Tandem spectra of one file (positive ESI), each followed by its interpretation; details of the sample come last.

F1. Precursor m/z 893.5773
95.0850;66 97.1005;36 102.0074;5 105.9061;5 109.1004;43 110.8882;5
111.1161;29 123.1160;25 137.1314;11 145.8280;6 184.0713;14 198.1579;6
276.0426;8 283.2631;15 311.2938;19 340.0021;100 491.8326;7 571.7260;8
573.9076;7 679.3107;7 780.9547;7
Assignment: Fragments with one fitting formula: 137.1314 C10H17+, 123.1160 C9H15+, 111.1161 C8H15+, 109.1004 C8H13+, 97.1005 C7H13+, 95.0850 C7H11+. RT 67.8 min.

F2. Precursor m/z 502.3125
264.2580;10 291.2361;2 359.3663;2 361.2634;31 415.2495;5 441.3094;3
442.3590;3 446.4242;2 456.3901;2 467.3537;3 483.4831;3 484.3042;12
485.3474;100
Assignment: Best ion formula, uncertain: C29H44NO6+. This spectrum alone may not be enough to confirm it. Much of the strong signal is not assigned to this ion. RT 68.0 min.

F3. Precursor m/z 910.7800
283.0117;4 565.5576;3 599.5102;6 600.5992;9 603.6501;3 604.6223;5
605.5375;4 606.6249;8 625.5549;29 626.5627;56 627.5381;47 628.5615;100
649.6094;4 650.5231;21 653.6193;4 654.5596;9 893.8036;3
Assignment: Best ion formula, uncertain: C58H104NO6+. Class: Glycerolipids. (p = 0.86). RT 70.4 min.
Peak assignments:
- 654.5596 C39H76NO6+
- 650.5231 C43H70O4+•
- 628.5615 C41H74NO3+

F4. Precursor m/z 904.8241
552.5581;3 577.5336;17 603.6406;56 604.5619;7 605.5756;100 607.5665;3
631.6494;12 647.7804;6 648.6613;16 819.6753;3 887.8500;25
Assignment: Best ion formula, uncertain: C57H110NO6+. This scan alone may not settle the call. RT 74.4 min.

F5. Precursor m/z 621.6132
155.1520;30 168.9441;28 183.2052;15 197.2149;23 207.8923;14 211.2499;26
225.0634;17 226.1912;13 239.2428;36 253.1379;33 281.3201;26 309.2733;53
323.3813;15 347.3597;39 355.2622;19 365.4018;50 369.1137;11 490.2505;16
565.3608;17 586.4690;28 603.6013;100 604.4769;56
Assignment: Best ion formula, uncertain: C41H81O3+. RT 78.1 min.

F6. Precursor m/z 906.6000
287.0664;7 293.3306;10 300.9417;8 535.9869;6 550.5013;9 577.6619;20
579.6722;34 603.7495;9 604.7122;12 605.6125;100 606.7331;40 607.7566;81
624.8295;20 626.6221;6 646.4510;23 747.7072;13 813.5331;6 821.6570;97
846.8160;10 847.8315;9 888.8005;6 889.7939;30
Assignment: Best ion formula, uncertain: C47H89NO13P+. Much of the strong signal is not assigned to this ion. RT 80.2 min.

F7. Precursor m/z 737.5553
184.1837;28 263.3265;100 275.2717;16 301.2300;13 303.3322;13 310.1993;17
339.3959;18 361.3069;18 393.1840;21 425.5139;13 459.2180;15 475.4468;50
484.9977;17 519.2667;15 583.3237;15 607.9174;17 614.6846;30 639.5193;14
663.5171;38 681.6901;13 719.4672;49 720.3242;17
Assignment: Unassigned. RT 89.2 min.

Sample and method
Sample origin: Homo sapiens
Instrument: LTQ Orbitrap Velos
Preparation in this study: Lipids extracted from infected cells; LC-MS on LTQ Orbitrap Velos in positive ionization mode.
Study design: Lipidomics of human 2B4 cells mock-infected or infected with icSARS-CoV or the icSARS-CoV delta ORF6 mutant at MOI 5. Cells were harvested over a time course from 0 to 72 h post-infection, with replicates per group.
Sample: material: cells; treatment: icSARS-CoV delta ORF6 mutant infection; time: 0 h post-infection; strain: 2B4; dose: MOI 5; method: lipidomics, positive ionization, LTQ Orbitrap Velos
Dataset: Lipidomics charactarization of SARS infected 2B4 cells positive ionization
